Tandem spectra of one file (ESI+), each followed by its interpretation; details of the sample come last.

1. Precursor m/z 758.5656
55.0548 63 C4H7+
57.0703 85 C4H9+
58.0656 362 C3H8N+
67.0545 168 C5H7+
69.0702 203 C5H9+
81.0700 283 C6H9+
83.0857 238 C6H11+
95.0855 392 C7H11+
97.1011 204 C7H13+
107.0854 52 C8H11+
109.1010 239 C8H13+
111.1165 101 C8H15+
113.0962 69 C7H13O+
121.1008 151 C9H13+
123.1165 86 C9H15+
135.1163 141 C10H15+
149.1314 86 C11H17+
163.1474 55 C12H19+
184.0721 72 C5H15NO4P+
247.2412 101 C18H31+
265.2510 278 C18H33O+
603.5314 999 C39H71O4+
-> C42H81NO8P+; most likely C42H80NO8P as [M+H]+. No structure assigned. Class: Glycerophospholipids. Retention time: 1165 s.
Ranked candidates for C42H80NO8P [M+H]+: CCCCCCCCC=CCCCCCCCC(=O)OCC(COP(=O)(O)OCCNC)OC(=O)CCCCCCCC=CCCCCCCCC, p=30% | CCCCCCCCC=CCCCCCCCC(=O)OCC(COP(=O)(O)OCCCN)OC(=O)CCCCCCCC=CCCCCCCCC, p=3% | other, p=67%

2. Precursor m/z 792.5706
56.0501 194 C3H6N+
57.0704 86 C4H9+
69.0702 38
71.0858 71 C5H11+
81.0699 54 C6H9+
83.0856 82 C6H11+
85.1012 65 C6H13+
95.0856 192 C7H11+
97.1010 51 C7H13+
104.0705 999 C4H10NO2+
109.1008 74 C8H13+
130.1589 47 C8H20N+
372.8423 44
525.1200 39
591.5302 764
683.3412 41
-> Best ion formula, uncertain: C42H83NO10P+. Retention time: 1173 s.

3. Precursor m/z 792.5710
56.0500 149 C3H6N+
57.0705 78 C4H9+
67.0547 43 C5H7+
69.0699 59 C5H9+
71.0857 56 C5H11+
81.0701 138 C6H9+
83.0857 61 C6H11+
85.1011 64 C6H13+
95.0858 74 C7H11+
97.1010 69 C7H13+
104.0705 999 C4H10NO2+
109.1010 181 C8H13+
123.1172 44 C9H15+
375.8110 36
388.6916 40
505.4728 40 C30H66O3P+
591.5322 580 C38H71O4+
707.7924 43
-> Best ion formula, uncertain: C42H83NO10P+. Retention time: 1187 s.

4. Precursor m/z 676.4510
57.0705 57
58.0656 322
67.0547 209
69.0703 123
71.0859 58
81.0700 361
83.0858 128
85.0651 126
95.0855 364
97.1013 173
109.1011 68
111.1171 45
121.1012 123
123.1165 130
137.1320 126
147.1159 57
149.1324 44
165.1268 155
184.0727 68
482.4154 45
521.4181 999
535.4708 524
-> Ranked ion formulas (unconfirmed): C35H67NO9P+, score 0.64. If C35H67NO9P+: peaks explained: 535.4708 C34H63O4+, 521.4181 C32H57O5+, 184.0727 C5H15NO4P+, 165.1268 C11H17O+, 149.1324 C11H17+, 147.1159 C11H15+, 137.1320 C10H17+, 123.1165 C9H15+, 121.1012 C9H13+, 111.1171 C8H15+, 109.1011 C8H13+, 97.1013 C7H13+, 95.0855 C7H11+, 85.0651 C5H9O+, 83.0858 C6H11+, 81.0700 C6H9+, 71.0859 C5H11+, 69.0703 C5H9+, 67.0547 C5H7+, 58.0656 C3H8N+, 57.0705 C4H9+. Retention time: 1179 s.

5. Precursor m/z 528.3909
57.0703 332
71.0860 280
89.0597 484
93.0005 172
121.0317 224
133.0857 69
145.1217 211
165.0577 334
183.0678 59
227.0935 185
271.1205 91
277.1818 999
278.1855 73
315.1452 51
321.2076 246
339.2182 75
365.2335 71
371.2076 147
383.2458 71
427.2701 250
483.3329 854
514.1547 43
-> Low-mass fragments fit 133.0857 C6H13O3+, 89.0597 C4H9O2+, 71.0860 C5H11+, 57.0703 C4H9+. Commonly read as 89.0597 (polyethylene glycol unit), though other structures fit. Retention time: 1189 s.

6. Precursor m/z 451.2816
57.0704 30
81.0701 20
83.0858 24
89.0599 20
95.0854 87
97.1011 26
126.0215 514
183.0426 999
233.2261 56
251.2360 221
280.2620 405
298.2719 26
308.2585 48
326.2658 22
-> Ranked ion formulas (unconfirmed): C21H43N2O6S+, score 0.14. Low-mass fragments fit 95.0854 C7H11+. Retention time: 1176 s.

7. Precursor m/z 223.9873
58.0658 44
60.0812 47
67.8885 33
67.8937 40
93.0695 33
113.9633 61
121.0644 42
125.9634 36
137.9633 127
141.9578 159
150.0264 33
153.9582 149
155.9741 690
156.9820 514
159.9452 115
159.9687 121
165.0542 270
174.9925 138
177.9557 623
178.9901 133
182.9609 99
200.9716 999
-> Reads as inorganic or metal-containing ion. Retention time: 1172 s.

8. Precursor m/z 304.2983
58.0656 34 C3H8N+
66.9464 9
66.9500 5
91.0542 161 C7H7+
212.2364 160 C14H30N+
304.2984 999 C21H38N+ precursor
-> Likely Benzododecinium, CCCCCCCCCCCC[N+](C)(C)Cc1ccccc1 or a close isomer (C21H38N, [M]+). Class: Benzene and substituted derivatives. Retention time: 1163 s.
Ranked candidates for C21H38N [M]+: Benzododecinium, CCCCCCCCCCCC[N+](C)(C)Cc1ccccc1, p=83% | other, p=17%

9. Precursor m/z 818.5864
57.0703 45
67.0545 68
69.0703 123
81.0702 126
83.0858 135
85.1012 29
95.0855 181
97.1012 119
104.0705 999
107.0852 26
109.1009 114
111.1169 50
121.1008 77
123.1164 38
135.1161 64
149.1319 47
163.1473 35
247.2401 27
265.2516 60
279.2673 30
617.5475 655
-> Low-mass fragments fit 135.1161 C10H15+, 121.1008 C9H13+, 109.1009 C8H13+, 104.0705 C4H10NO2+, 97.1012 C7H13+, 95.0855 C7H11+, 83.0858 C6H11+, 81.0702 C6H9+, 69.0703 C5H9+, 67.0545 C5H7+. Retention time: 1162 s.

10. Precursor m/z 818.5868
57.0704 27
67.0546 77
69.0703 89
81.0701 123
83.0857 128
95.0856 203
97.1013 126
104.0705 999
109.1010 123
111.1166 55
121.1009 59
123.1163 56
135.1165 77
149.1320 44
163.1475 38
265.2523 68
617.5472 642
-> Low-mass fragments fit 135.1165 C10H15+, 123.1163 C9H15+, 121.1009 C9H13+, 111.1166 C8H15+, 109.1010 C8H13+, 104.0705 C4H10NO2+, 97.1013 C7H13+, 95.0856 C7H11+, 83.0857 C6H11+, 81.0701 C6H9+, 69.0703 C5H9+, 67.0546 C5H7+. Retention time: 1182 s.

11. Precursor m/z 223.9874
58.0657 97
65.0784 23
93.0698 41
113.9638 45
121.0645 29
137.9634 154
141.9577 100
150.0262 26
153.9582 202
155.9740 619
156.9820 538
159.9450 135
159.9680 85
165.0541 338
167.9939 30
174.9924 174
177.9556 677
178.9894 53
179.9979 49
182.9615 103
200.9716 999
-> Reads as inorganic or metal-containing ion. Retention time: 1160 s.

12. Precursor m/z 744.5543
58.0657 94 C3H8N+
60.0450 70 C2H6NO+
67.0547 91 C5H7+
69.0701 186 C5H9+
81.0701 205 C6H9+
83.0857 63 C6H11+
95.0857 171 C7H11+
97.1012 91 C7H13+
111.1169 57 C8H15+
121.1009 78 C9H13+
184.0725 999 C5H15NO4P+
195.0027 64
237.2210 61 C16H29O+
244.2263 64 C14H30NO2+
258.2420 80 C15H32NO2+
306.3138 84 C21H40N+
310.3083 82
324.3254 76 C21H42NO+
532.5081 96 C35H66NO2+
550.5167 995 C35H68NO3+
589.5173 406 C38H69O4+
662.4545 56
-> [M+H]+ of C41H78NO8P; a weak lead is CCCCCC=CCC=CCCCCCCCCCC(=O)OC(COC(=O)CCCCCCCCCCCCCC)COP(=O)(O)OCCNC or something close to it. Class: Glycerophospholipids. Retention time: 1189 s.

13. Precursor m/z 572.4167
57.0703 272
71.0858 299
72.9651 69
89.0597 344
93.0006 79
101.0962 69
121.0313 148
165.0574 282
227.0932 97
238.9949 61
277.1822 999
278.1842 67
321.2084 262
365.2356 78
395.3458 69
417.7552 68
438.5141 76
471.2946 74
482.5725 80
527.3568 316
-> Low-mass fragments fit 101.0962 C6H13O+, 89.0597 C4H9O2+, 71.0858 C5H11+, 57.0703 C4H9+. Commonly read as 89.0597 (polyethylene glycol unit), though other structures fit. Retention time: 1177 s.

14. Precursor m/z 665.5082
60.0448 176 C2H6NO+
81.0703 44 C6H9+
95.0857 147 C7H11+
106.0498 470 C3H8NO3+
109.1013 86 C8H13+
121.1008 43 C9H13+
145.0602 799 C5H9N2O3+
249.2208 518 C17H29O+
249.2444 45
278.2467 855 C18H32NO+
296.2570 227 C18H34NO2+
306.2419 289 C19H32NO2+
324.2510 175
393.2720 205
411.2855 155 C22H39N2O5+
440.2063 248
441.2091 223
495.2617 167
496.2674 710
497.2707 999
552.3279 124
553.3345 279
-> C38H69N2O7+; most likely C38H68N2O7 as [M+H]+. No structure assigned. Class: Carboxylic acids and derivatives. Retention time: 1172 s.
Ranked candidates for C38H68N2O7 [M+H]+: CCCCCCC=CCCCCCCCC(=O)OC(C=CCCCCCCC)CCCCCCC(=O)NCC(=O)NC(CO)C(=O)O, p=43% | other, p=57%

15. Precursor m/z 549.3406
57.0704 219 C4H9+
67.0546 96 C5H7+
67.8977 68
67.9010 88
69.0703 192 C5H9+
81.0702 253 C6H9+
83.0857 204 C6H11+
85.1010 52 C6H13+
95.0858 205 C7H11+
105.9702 45
107.0855 82 C8H11+
121.1009 94 C9H13+
135.1165 81 C10H15+
149.1316 60 C11H17+
164.1953 50
199.0409 44
201.8850 49
299.2564 111 C18H35O3+
343.2080 999 C16H32NaO6+
392.1816 283
393.1888 652
549.3409 817 C26H54NaO8S+ precursor
-> Best ion formula, uncertain: C26H54NaO8S+. This ion alone may not settle the call. Retention time: 1177 s.

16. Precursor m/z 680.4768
141.0629 36
282.8811 33
439.2009 239 C26H32O4P+
451.4111 38
495.2639 999 C30H40O4P+
511.2634 48
551.3254 692 C34H48O4P+
583.9530 53
607.3848 163
-> Tentatively Tris(2,4-di-tert-butylphenyl)phosphate, CC(C)(C)c1ccc(OP(=O)(Oc2ccc(C(C)(C)C)cc2C(C)(C)C)Oc2ccc(C(C)(C)C)cc2C(C)(C)C)c(C(C)(C)C)c1 (C42H63O4P, [M+NH4]+). Class: Organic phosphoric acids and derivatives. Retention time: 1176 s.
Ranked candidates for C42H63O4P [M+NH4]+: Tris(2,4-di-tert-butylphenyl)phosphate, CC(C)(C)c1ccc(OP(=O)(Oc2ccc(C(C)(C)C)cc2C(C)(C)C)Oc2ccc(C(C)(C)C)cc2C(C)(C)C)c(C(C)(C)C)c1, p=62% | other, p=38%

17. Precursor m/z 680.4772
227.0820 50 C11H16O3P+
311.8765 51
439.2012 199 C26H32O4P+
495.2631 999 C30H40O4P+
551.3280 799 C34H48O4P+
607.3841 186
-> Tentatively Tris(2,4-di-tert-butylphenyl)phosphate, CC(C)(C)c1ccc(OP(=O)(Oc2ccc(C(C)(C)C)cc2C(C)(C)C)Oc2ccc(C(C)(C)C)cc2C(C)(C)C)c(C(C)(C)C)c1 (C42H63O4P, [M+NH4]+). Class: Organic phosphoric acids and derivatives. Retention time: 1187 s.
Ranked candidates for C42H63O4P [M+NH4]+: Tris(2,4-di-tert-butylphenyl)phosphate, CC(C)(C)c1ccc(OP(=O)(Oc2ccc(C(C)(C)C)cc2C(C)(C)C)Oc2ccc(C(C)(C)C)cc2C(C)(C)C)c(C(C)(C)C)c1, p=63% | other, p=37%

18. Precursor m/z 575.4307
55.0548 110 C4H7+
57.0704 498 C4H9+
67.0547 408 C5H7+
69.0702 781 C5H9+
71.0857 427 C5H11+
81.0700 999 C6H9+
83.0857 867 C6H11+
85.1012 109 C6H13+
95.0856 930 C7H11+
97.1012 746 C7H13+
109.1010 683 C8H13+
111.1165 314 C8H15+
121.1009 130 C9H13+
123.1159 428 C9H15+
137.1315 109 C10H17+
151.1480 117 C11H19+
341.2897 70
-> Best ion formula, uncertain: C32H63O6S+. This ion alone may not settle the call. Retention time: 1186 s.

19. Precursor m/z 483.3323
55.0547 43 C4H7+
57.0704 449 C4H9+
71.0858 463 C5H11+
77.0057 39
89.0598 485
93.0005 329 C2H5O2S+
101.0959 86 C6H13O+
121.0315 450 C4H9O2S+
139.0416 77 C4H11O3S+
145.1220 79 C8H17O2+
165.0572 572 C6H13O3S+
183.0678 190 C6H15O4S+
209.0838 111 C8H17O4S+
227.0939 207 C8H19O5S+
271.1203 109 C10H23O6S+
277.1820 999 C14H29O3S+
315.1455 106 C12H27O7S+
321.2067 163
339.2181 95 C16H35O5S+
371.2089 96 C16H35O7S+
427.2684 149
483.3317 169 C24H51O7S+ precursor
-> Best ion formula, uncertain: C24H51O7S+. This ion alone may not settle the call. Retention time: 1189 s.

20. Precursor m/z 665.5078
60.0448 117 C2H6NO+
69.0701 43 C5H9+
81.0700 53 C6H9+
95.0858 52 C7H11+
106.0497 349 C3H8NO3+
145.0599 613 C5H9N2O3+
249.2203 338 C17H29O+
278.2470 662 C18H32NO+
296.2565 155
306.2413 314 C19H32NO2+
324.2525 102 C19H34NO3+
393.2731 203 C22H37N2O4+
411.2843 122 C22H39N2O5+
439.2020 51
440.2060 199
441.2066 176
495.2616 107
496.2677 691
497.2704 999
552.3284 141
553.3312 346
609.3953 46
-> C38H69N2O7+; most likely C38H68N2O7 as [M+H]+. No structure assigned. Class: Carboxylic acids and derivatives. Retention time: 1185 s.
Ranked candidates for C38H68N2O7 [M+H]+: CCCCCCC=CCCCCCCCC(=O)OC(C=CCCCCCCC)CCCCCCC(=O)NCC(=O)NC(CO)C(=O)O, p=43% | other, p=57%

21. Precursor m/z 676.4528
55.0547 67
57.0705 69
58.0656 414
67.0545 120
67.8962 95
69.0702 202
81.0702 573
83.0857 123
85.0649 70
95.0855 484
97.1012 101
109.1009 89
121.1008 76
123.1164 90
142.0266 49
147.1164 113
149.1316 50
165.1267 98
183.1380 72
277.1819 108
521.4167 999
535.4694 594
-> Low-mass fragments fit 147.1164 C11H15+, 123.1164 C9H15+, 121.1008 C9H13+, 109.1009 C8H13+, 97.1012 C7H13+, 95.0855 C7H11+, 85.0649 C5H9O+, 83.0857 C6H11+, 81.0702 C6H9+, 69.0702 C5H9+, 67.0545 C5H7+, 58.0656 C3H8N+, 57.0705 C4H9+, 55.0547 C4H7+. Retention time: 1167 s.

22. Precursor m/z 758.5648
55.0548 66 C4H7+
57.0704 67 C4H9+
58.0657 323 C3H8N+
67.0546 146 C5H7+
69.0702 187 C5H9+
81.0701 276 C6H9+
83.0857 215 C6H11+
95.0856 345 C7H11+
97.1012 201 C7H13+
109.1011 241 C8H13+
111.1167 81 C8H15+
113.0959 51 C7H13O+
121.1010 145 C9H13+
123.1167 83 C9H15+
135.1163 143 C10H15+
149.1315 87 C11H17+
151.1475 49 C11H19+
184.0725 88 C5H15NO4P+
247.2415 91 C18H31+
265.2515 288 C18H33O+
339.2879 46 C21H39O3+
603.5320 999 C39H71O4+
-> C42H81NO8P+; most likely C42H80NO8P as [M+H]+. No structure assigned. Class: Glycerophospholipids. Retention time: 1186 s.
Ranked candidates for C42H80NO8P [M+H]+: CCCCCCCCC=CCCCCCCCC(=O)OCC(COP(=O)(O)OCCNC)OC(=O)CCCCCCCC=CCCCCCCCC, p=30% | CCCCCCCCC=CCCCCCCCC(=O)OCC(COP(=O)(O)OCCCN)OC(=O)CCCCCCCC=CCCCCCCCC, p=3% | other, p=67%

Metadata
Sample origin: Lutibacter oceani
MS platform: Q Exactive Plus
Study design: Metabolite extracts of marine bacterial isolates from the Wadden Sea were submitted as reference data for microbeMASST. Each run is a different bacterial isolate, with no treatment comparison.
Preparation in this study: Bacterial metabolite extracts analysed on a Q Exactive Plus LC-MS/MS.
Sample: material: bacterial metabolite extract; setting: Wadden Sea isolate
Dataset: microbeMASST submission MPI Bremen
Repository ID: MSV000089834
